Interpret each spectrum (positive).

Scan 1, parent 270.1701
peakList = [(242.1745, 38), (211.0754, 38), (183.0806, 33), (151.1116, 37, "C10H15O+"), (133.1014, 81, "C10H13+"), (126.0553, 74, "C6H8NO2+"), (109.1017, 100, "C8H13+"), (107.0862, 59, "C8H11+"), (105.0707, 45, "C8H9+"), (95.0861, 56, "C7H11+"), (93.0704, 38, "C7H9+"), (91.0546, 35, "C7H7+"), (85.0290, 38, "C4H5O2+"), (81.0705, 73, "C6H9+"), (81.0340, 33, "C5H5O+"), (71.0498, 37, "C4H7O+"), (69.0706, 44, "C5H9+"), (67.0549, 56, "C5H7+")]
Identity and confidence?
Tentative composition C14H24NO4+. Eluted at 791 s.

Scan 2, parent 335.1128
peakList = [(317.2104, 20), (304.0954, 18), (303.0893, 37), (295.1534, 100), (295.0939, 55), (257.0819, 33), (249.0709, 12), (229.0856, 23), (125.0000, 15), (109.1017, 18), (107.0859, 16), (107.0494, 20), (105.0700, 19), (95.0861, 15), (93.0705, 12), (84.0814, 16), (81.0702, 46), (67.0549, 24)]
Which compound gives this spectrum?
By mass alone: 109.1017 C8H13+, 107.0859 C8H11+, 107.0494 C7H7O+, 105.0700 C8H9+, 95.0861 C7H11+, 93.0705 C7H9+, 84.0814 C5H10N+, 81.0702 C6H9+, 67.0549 C5H7+. Possible markers: 84.0814 (lysine or pipecolate immonium). Eluted at 789 s.

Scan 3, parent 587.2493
peakList = [(425.2543, 10), (365.1062, 45), (331.1003, 4), (311.1289, 13, "C19H19O4+"), (225.0763, 20, "C11H13O5+"), (208.0741, 8), (201.0919, 5, "C13H13O2+"), (189.0923, 9, "C12H13O2+"), (181.0498, 28, "C9H9O4+"), (175.0758, 10, "C11H11O2+"), (165.0557, 4, "C9H9O3+"), (161.0605, 4), (155.0709, 8, "C8H11O3+"), (153.0554, 4, "C8H9O3+"), (151.0761, 8, "C9H11O2+"), (138.0631, 14), (137.0600, 100, "C8H9O2+"), (107.0501, 5, "C7H7O+")]
What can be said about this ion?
Tentative composition C31H39O11+. This ion alone may not settle the call. Eluted at 786 s.

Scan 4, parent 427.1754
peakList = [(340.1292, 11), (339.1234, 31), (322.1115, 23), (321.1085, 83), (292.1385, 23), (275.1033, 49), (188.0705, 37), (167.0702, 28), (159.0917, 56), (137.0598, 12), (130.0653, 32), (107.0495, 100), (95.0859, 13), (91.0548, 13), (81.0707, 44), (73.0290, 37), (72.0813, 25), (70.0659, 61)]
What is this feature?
By mass alone: 130.0653 C9H8N+, 107.0495 C7H7O+, 95.0859 C7H11+, 91.0548 C7H7+, 81.0707 C6H9+, 73.0290 C3H5O2+, 72.0813 C4H10N+, 70.0659 C4H8N+. Possible markers: 130.0653 (indole methylene), 70.0659 (proline immonium). Eluted at 797 s.

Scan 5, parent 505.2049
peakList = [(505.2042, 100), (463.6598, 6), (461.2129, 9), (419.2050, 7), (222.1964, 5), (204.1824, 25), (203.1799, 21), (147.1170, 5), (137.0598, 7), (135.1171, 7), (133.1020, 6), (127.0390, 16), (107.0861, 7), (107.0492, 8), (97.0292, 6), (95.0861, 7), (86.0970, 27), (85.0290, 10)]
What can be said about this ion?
Precursor loses C3H2O3 to 419.2050. By mass alone: 147.1170 C11H15+, 135.1171 C10H15+, 133.1020 C10H13+, 107.0861 C8H11+, 107.0492 C7H7O+, 97.0292 C5H5O2+, 95.0861 C7H11+, 86.0970 C5H12N+, 85.0290 C4H5O2+. Possible markers: 86.0970 (leucine or isoleucine immonium). Eluted at 794 s.

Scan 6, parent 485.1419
peakList = [(485.1414, 100, "C23H26NaO10+ precursor"), (441.1523, 3), (323.1834, 5), (220.1781, 2), (219.1748, 26, "C15H23O+"), (185.0425, 10, "C6H10NaO5+"), (163.1121, 2), (140.0686, 14), (129.0318, 9, "C7H6NaO+"), (127.0391, 5, "C6H7O3+"), (111.0807, 2), (108.0528, 5), (107.0496, 81, "C7H7O+"), (102.0918, 3), (93.0703, 3), (85.0289, 2), (81.0707, 3), (81.0341, 2)]
Best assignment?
Tentative composition C23H26NaO10+. This ion alone may not settle the call. Eluted at 777 s.

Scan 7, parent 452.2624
peakList = [(452.2631, 100, "C22H39NNaO7+ precursor"), (434.2535, 4, "C22H37NNaO6+ (H2O lost)"), (391.2671, 2), (390.2628, 8, "C21H37NNaO4+ (CH2O3 lost)"), (369.2256, 4, "C18H34NaO6+ (C4H5NO lost)"), (367.2111, 2, "C18H32NaO6+ (C4H7NO lost)"), (352.2161, 3), (351.2150, 9, "C18H32NaO5+"), (333.2040, 4), (291.1575, 1, "C15H24NaO4+"), (245.0637, 6, "C8H14NaO7+"), (209.1175, 10, "C12H17O3+"), (194.0943, 2), (181.0863, 1, "C10H13O3+"), (181.0504, 1, "C9H9O4+"), (178.0991, 2, "C11H14O2+•"), (142.0478, 2, "C4H9NNaO3+"), (81.0706, 1, "C6H9+")]
Identity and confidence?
Tentative composition C22H39NNaO7+. Eluted at 790 s.

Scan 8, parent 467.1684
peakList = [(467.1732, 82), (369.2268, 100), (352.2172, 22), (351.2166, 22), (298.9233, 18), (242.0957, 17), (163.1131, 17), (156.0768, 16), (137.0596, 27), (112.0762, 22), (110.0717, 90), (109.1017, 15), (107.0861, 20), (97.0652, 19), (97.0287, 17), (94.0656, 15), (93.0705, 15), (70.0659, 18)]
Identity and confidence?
By mass alone: 112.0762 C6H10NO+, 110.0717 C5H8N3+, 109.1017 C8H13+, 107.0861 C8H11+, 97.0652 C6H9O+, 97.0287 C5H5O2+, 94.0656 C6H8N+, 93.0705 C7H9+. Possible markers: 110.0717 (histidine immonium). Eluted at 798 s.

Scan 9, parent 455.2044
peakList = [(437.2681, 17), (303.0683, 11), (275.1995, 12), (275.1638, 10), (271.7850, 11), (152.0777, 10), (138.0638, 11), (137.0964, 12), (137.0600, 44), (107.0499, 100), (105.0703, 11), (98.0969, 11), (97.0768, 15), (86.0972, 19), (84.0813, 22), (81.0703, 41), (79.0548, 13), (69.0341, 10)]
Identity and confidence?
Formula candidates: C22H27N6O5+ (score 0.24, explains 80%). By mass alone: 137.0964 C9H13O+, 107.0499 C7H7O+, 105.0703 C8H9+, 98.0969 C6H12N+, 97.0768 C5H9N2+, 86.0972 C5H12N+, 84.0813 C5H10N+, 81.0703 C6H9+, 79.0548 C6H7+, 69.0341 C4H5O+. Possible markers: 86.0972 (leucine or isoleucine immonium), 84.0813 (lysine or pipecolate immonium). Eluted at 789 s.

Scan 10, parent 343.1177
peakList = [(325.1073, 7), (307.0967, 3), (293.0804, 3), (265.0860, 4), (177.0547, 100, "C10H9O3+"), (151.0755, 8, "C9H11O2+"), (149.0599, 4, "C9H9O2+"), (145.0285, 46, "C9H5O2+"), (137.0599, 2), (119.0495, 4), (117.0338, 9, "C8H5O+"), (91.0548, 4)]
Identity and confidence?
Ion C19H19O6+, likely [M+H]+ of C19H18O6; structure open. Eluted at 775 s.

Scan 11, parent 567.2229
peakList = [(352.1260, 9), (351.1222, 30), (341.1405, 12, "C20H21O5+"), (340.1254, 11), (339.1227, 57), (199.0757, 7, "C13H11O2+"), (187.0754, 23, "C12H11O2+"), (175.0751, 26), (167.0705, 100, "C9H11O3+"), (161.0601, 9, "C10H9O2+"), (153.0551, 43, "C8H9O3+"), (147.0445, 9, "C9H7O2+"), (137.0603, 42, "C8H9O2+"), (107.0494, 24, "C7H7O+"), (105.0697, 9, "C8H9+"), (91.0550, 12, "C7H7+"), (85.0292, 9, "C4H5O2+"), (60.0451, 24)]
Which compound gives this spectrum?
Tentative composition C31H35O10+. Eluted at 787 s.

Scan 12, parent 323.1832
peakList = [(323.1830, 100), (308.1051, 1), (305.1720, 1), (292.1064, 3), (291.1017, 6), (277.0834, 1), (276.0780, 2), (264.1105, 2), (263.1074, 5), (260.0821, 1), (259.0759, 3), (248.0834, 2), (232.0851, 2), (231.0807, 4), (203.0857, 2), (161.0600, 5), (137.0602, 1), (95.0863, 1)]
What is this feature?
Tentative composition C16H28NaO5+. This ion alone may not settle the call. Eluted at 770 s.

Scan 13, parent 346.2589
peakList = [(311.2222, 57, "C18H31O4+ (H2O + NH3 lost)"), (293.2115, 100, "C18H29O3+ (2 H2O + NH3 lost)"), (275.2011, 60, "C18H27O2+ (H9NO3 lost)"), (139.1120, 19, "C9H15O+"), (130.1230, 18), (125.0965, 37, "C8H13O+"), (121.1016, 34, "C9H13+"), (109.1017, 19, "C8H13+"), (107.0860, 29, "C8H11+"), (107.0496, 18, "C7H7O+"), (105.0704, 17, "C8H9+"), (95.0861, 35, "C7H11+"), (93.0705, 43, "C7H9+"), (83.0862, 28, "C6H11+"), (81.0706, 40, "C6H9+"), (79.0549, 21, "C6H7+"), (69.0706, 28, "C5H9+"), (67.0550, 27, "C5H7+")]
Best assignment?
Ion C18H36NO5+, likely [M+NH4]+ of C18H32O5; structure open. Eluted at 774 s.

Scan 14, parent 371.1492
peakList = [(371.1507, 100, "C21H23O6+ precursor"), (340.1272, 8), (339.1230, 31), (321.1143, 8, "C20H17O4+ (CH6O2 lost)"), (309.1123, 10), (278.0920, 13), (277.0869, 20, "C18H13O3+ (C3H10O3 lost)"), (261.0916, 13, "C18H13O2+"), (249.0919, 9, "C17H13O2+"), (221.0806, 19), (191.0706, 9, "C11H11O3+"), (189.0913, 9, "C12H13O2+"), (187.0757, 8, "C12H11O2+"), (181.0500, 13, "C9H9O4+"), (175.0759, 8, "C11H11O2+"), (167.0707, 30, "C9H11O3+"), (137.0599, 8, "C8H9O2+"), (107.0495, 7, "C7H7O+")]
Which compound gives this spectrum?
The ion is C21H23O6+. Eluted at 795 s.

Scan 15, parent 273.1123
peakList = [(273.1130, 40, "C16H17O4+ precursor"), (242.0903, 22), (241.0864, 100, "C15H13O3+ (CH4O lost)"), (237.1473, 12), (213.0915, 24, "C14H13O2+ (C2H4O2 lost)"), (198.0679, 12, "C13H10O2+•"), (181.0650, 11, "C13H9O+ (C3H8O3 lost)"), (147.0443, 15, "C9H7O2+"), (145.1014, 8, "C11H13+"), (141.1275, 9), (133.0650, 10, "C9H9O+"), (131.0859, 13, "C10H11+"), (123.0446, 16, "C7H7O2+"), (120.0659, 7), (109.1019, 7, "C8H13+"), (95.0861, 7, "C7H11+"), (81.0706, 7, "C6H9+"), (67.0551, 9, "C5H7+")]
Which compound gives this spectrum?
Ion C16H17O4+, likely [M+H]+ of C16H16O4; structure open. Eluted at 791 s.

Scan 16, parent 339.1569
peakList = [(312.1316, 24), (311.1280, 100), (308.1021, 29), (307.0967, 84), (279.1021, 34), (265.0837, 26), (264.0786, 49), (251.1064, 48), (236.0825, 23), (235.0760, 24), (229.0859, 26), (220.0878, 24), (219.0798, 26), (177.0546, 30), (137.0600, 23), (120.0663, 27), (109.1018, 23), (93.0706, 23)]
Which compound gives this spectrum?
By mass alone: 120.0663 C4H10NO3+, 109.1018 C8H13+, 93.0706 C7H9+. Eluted at 775 s.

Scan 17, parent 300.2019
peakList = [(283.1748, 27), (282.1703, 38), (195.1382, 10), (149.1324, 10, "C11H17+"), (120.0660, 15), (107.0861, 12, "C8H11+"), (106.0504, 100), (95.0861, 20, "C7H11+"), (93.0704, 24, "C7H9+"), (91.0547, 12, "C7H7+"), (89.0604, 23, "C4H9O2+"), (88.0399, 21), (83.0862, 13, "C6H11+"), (81.0706, 31, "C6H9+"), (79.0548, 12, "C6H7+"), (69.0706, 16, "C5H9+"), (67.0550, 22, "C5H7+"), (60.0453, 46)]
Which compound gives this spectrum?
Tentative composition C12H30NO7+. This spectrum alone may not be enough to confirm it. Eluted at 798 s.

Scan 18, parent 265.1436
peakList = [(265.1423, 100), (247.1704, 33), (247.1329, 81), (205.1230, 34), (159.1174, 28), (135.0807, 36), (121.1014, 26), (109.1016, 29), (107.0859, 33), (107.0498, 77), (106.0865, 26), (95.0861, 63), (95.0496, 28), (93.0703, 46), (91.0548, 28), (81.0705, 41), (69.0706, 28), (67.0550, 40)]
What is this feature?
Precursor loses H2O to 247.1329, C2H4O2 to 205.1230. By mass alone: 159.1174 C12H15+, 135.0807 C9H11O+, 121.1014 C9H13+, 109.1016 C8H13+, 107.0859 C8H11+, 107.0498 C7H7O+, 106.0865 C4H12NO2+, 95.0861 C7H11+, 95.0496 C6H7O+, 93.0703 C7H9+, 91.0548 C7H7+, 81.0705 C6H9+, 69.0706 C5H9+, 67.0550 C5H7+. Possible markers: 91.0548 (benzyl or tropylium). Eluted at 785 s.

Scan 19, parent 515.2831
peakList = [(515.2838, 100, "C24H44NaO10+ precursor"), (354.2366, 1), (275.0733, 1), (274.7947, 1), (137.0601, 2, "C8H9O2+"), (121.0655, 1, "C8H9O+"), (113.0940, 1), (108.0528, 1), (107.0496, 18, "C7H7O+"), (100.1130, 2), (97.0655, 1, "C6H9O+"), (84.0820, 1), (72.0815, 1), (70.0658, 2)]
What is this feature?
Tentative composition C24H44NaO10+. This scan alone may not settle the call. Eluted at 772 s.

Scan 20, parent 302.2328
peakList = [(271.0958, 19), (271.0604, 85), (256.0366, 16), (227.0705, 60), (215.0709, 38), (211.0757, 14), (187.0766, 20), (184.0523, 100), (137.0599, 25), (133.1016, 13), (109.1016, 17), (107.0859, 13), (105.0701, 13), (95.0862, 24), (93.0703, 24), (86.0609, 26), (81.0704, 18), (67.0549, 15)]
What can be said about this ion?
Tentative composition C16H32NO4+. Some main peaks are unassigned, so the spectrum may be mixed. Eluted at 779 s.

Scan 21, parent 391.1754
peakList = [(374.2901, 3), (373.1595, 3), (213.1490, 3), (195.1384, 6, "C12H19O2+"), (183.0672, 5), (167.0712, 6, "C9H11O3+"), (167.0343, 14, "C8H7O4+"), (150.0269, 4), (149.0236, 100, "C8H5O3+"), (137.0599, 8, "C8H9O2+"), (123.0447, 2), (111.0443, 3), (109.0651, 3), (95.0861, 3), (93.0703, 3), (71.0863, 13, "C5H11+"), (57.0707, 7, "C4H9+")]
What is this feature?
Tentative composition C21H27O7+. This spectrum alone may not be enough to confirm it. Eluted at 791 s.

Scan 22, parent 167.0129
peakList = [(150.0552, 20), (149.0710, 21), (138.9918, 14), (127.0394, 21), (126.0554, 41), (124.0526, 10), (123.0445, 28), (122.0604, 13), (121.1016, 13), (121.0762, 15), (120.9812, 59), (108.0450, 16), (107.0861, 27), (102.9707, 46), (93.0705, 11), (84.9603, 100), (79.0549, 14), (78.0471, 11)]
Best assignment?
Not annotated. Eluted at 774 s.

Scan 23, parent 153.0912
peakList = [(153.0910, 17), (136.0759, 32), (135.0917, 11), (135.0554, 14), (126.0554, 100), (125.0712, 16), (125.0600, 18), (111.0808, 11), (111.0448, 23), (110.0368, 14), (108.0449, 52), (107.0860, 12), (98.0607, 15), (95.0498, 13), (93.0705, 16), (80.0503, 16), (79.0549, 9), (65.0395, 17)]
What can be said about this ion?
Ion C9H13O2+, likely [M+H]+ of C9H12O2; structure open. Some main peaks are unassigned, so the spectrum may be mixed. Eluted at 782 s.

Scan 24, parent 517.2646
peakList = [(389.0028, 6), (306.1441, 10), (211.1693, 100, "C13H23O2+"), (193.1590, 10, "C13H21O+"), (188.0719, 6), (175.1486, 18, "C13H19+"), (153.8439, 6), (137.0963, 22, "C9H13O+"), (137.0598, 9, "C8H9O2+"), (135.1168, 11, "C10H15+"), (127.0393, 21, "C6H7O3+"), (119.0861, 9, "C9H11+"), (109.1013, 6, "C8H13+"), (107.0495, 19, "C7H7O+"), (105.0704, 7, "C8H9+"), (103.0392, 8, "C4H7O3+"), (95.0860, 7, "C7H11+"), (85.0291, 7, "C4H5O2+")]
Annotation?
Ion C25H41O11+, likely [M+H]+ of C25H40O11; structure open. Likely class: Fatty Acyls. Eluted at 775 s.

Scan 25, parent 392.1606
peakList = [(392.1610, 92, "C22H22N3O4+ precursor"), (375.1345, 16, "C22H19N2O4+ (NH3 lost)"), (363.1339, 6), (347.2436, 7), (311.2218, 9), (293.2114, 7), (286.1192, 16, "C15H16N3O3+"), (269.0923, 12, "C15H13N2O3+"), (237.1106, 18), (236.1073, 100, "C16H14NO+"), (213.1025, 34, "C13H13N2O+"), (196.0759, 33, "C13H10NO+"), (170.0966, 5, "C12H12N+"), (168.0812, 7, "C12H10N+"), (130.0655, 12, "C9H8N+"), (109.1016, 23, "C8H13+"), (107.0496, 76, "C7H7O+"), (85.0291, 6, "C4H5O2+")]
Best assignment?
Ion C22H22N3O4+, likely [M+H]+ of C22H21N3O4; structure open. Eluted at 776 s.

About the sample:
Species: Cyrtopodium glutiniferum
MS platform: Q Exactive Plus
Study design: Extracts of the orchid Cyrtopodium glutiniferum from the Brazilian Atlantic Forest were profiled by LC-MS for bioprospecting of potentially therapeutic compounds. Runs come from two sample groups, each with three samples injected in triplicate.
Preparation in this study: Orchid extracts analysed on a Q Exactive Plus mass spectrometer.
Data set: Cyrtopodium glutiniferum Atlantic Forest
